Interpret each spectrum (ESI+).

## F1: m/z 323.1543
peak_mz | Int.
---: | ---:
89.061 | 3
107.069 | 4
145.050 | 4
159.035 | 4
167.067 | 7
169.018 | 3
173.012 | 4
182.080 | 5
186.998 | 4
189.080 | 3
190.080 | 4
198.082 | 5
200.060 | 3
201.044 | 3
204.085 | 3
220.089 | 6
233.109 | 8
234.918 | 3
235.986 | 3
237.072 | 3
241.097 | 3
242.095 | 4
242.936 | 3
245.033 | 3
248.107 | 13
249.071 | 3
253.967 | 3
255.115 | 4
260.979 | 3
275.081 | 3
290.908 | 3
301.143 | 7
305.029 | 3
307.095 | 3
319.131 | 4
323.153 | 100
By mass alone: 107.069 C4H11O3+, 89.061 C4H9O2+. Formula: undetermined. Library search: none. Retention 162 s.

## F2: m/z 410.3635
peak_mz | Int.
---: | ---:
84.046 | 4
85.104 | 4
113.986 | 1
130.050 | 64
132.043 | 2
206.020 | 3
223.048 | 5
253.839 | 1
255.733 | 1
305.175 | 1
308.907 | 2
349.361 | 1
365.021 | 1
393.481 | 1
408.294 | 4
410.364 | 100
Best ion formula, uncertain: C25H48NO3+. Retention 520 s.
Possible structures for C25H47NO3 [M+H]+ (probability): 0.12 2-octyldodecyl (2S)-5-oxopyrrolidine-2-carboxylate, CCCCCCCCCCC(CCCCCCCC)COC(=O)C1CCC(=O)N1; 0.04 icosyl (2S)-5-oxopyrrolidine-2-carboxylate, CCCCCCCCCCCCCCCCCCCCOC(=O)C1CCC(=O)N1; 0.84 something else

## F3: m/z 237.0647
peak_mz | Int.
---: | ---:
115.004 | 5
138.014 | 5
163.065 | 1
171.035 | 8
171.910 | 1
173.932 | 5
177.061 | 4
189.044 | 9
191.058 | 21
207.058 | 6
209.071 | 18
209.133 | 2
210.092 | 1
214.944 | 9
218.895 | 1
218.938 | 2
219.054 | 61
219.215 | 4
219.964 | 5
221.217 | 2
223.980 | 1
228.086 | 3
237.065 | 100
Likely metal adduct ion. Retention 296 s.

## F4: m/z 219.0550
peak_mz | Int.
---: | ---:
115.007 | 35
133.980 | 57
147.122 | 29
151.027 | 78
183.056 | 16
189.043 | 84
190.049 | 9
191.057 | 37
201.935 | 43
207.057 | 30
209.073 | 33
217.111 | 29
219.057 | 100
Precursor loses CH2O to 189.043. Ranked ion formulas (unconfirmed): C6H11N4O3S+ (56% of fragment height). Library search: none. Retention 347 s.

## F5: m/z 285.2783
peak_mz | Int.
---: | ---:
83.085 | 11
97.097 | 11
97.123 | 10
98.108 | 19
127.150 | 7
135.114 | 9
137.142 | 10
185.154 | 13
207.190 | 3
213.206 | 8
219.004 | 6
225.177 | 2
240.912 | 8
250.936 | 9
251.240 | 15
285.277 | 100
Ion C18H37O2+, likely [M+H]+ of C18H36O2; structure open. Retention 478 s.

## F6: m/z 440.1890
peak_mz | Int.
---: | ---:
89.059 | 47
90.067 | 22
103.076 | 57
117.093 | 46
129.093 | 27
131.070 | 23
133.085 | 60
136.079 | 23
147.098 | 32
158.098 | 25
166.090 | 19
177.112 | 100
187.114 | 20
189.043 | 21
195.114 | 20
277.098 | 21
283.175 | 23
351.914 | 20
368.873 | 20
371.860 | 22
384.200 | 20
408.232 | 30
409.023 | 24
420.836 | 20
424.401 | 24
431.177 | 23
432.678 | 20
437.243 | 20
By mass alone: 117.093 C6H13O2+, 89.059 C4H9O2+. Formula: undetermined. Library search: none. Retention 275 s.

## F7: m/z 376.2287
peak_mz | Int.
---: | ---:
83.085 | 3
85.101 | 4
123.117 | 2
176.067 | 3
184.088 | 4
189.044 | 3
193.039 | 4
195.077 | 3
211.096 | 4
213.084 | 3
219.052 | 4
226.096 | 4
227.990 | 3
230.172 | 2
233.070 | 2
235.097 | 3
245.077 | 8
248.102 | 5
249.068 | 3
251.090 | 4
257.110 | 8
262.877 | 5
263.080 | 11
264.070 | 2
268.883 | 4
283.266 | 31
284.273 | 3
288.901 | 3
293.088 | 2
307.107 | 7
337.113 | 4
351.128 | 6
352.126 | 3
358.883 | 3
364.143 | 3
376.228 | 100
By mass alone: 85.101 C6H13+, 83.085 C6H11+. Formula: undetermined. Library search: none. Retention 409 s.

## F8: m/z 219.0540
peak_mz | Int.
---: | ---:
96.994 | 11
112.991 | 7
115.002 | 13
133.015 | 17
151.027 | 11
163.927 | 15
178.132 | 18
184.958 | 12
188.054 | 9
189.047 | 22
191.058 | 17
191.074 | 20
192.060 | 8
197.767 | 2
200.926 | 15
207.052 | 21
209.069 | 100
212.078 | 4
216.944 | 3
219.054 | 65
Precursor loses CO to 191.058. Formula: undetermined. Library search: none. Retention 288 s.

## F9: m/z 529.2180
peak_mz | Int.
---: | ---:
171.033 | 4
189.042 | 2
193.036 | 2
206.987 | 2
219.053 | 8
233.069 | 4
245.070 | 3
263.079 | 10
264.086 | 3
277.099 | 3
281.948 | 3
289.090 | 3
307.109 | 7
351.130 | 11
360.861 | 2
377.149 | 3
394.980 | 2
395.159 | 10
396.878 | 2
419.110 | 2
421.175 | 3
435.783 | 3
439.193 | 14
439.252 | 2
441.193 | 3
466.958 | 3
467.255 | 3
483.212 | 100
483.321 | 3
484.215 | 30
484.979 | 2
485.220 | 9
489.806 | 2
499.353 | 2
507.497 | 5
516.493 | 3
Precursor loses CH2O2 to 483.212. Ranked ion formulas (unconfirmed): C27H33N2O9+ (87% of fragment height); C34H29N2O4+ (87% of fragment height). If right, neutral C27H32N2O9, [M+H]+. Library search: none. Retention 149 s.

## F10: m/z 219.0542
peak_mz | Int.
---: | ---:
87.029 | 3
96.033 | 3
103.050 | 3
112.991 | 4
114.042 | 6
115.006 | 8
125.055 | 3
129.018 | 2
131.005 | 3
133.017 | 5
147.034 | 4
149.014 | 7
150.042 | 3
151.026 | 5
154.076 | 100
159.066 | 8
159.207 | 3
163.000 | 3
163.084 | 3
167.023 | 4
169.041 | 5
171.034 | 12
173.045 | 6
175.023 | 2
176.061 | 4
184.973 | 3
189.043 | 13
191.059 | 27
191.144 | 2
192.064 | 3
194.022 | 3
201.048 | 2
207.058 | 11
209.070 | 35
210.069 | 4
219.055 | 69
Precursor loses CO to 191.059, CH2O to 189.043. Best ion formula, uncertain: C14H7N2O+. Another ion of the same compound would help confirm this. Much of the strong signal is not assigned to this ion. Retention 169 s.

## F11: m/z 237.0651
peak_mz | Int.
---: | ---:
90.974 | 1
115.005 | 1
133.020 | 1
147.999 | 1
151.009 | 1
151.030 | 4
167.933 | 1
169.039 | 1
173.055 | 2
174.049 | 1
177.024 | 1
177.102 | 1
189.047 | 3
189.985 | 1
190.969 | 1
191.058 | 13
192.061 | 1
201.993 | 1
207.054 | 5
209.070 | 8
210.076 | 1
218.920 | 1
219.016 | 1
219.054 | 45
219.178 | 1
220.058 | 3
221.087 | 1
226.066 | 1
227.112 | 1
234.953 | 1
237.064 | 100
Likely metal adduct ion. Retention 233 s.

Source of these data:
MS platform: maXis
This injection: method: C18 reverse phase, ESI positive, maXis; run type: standard; extract: ethanol-water 1:1
Study: Shiseido skin samples
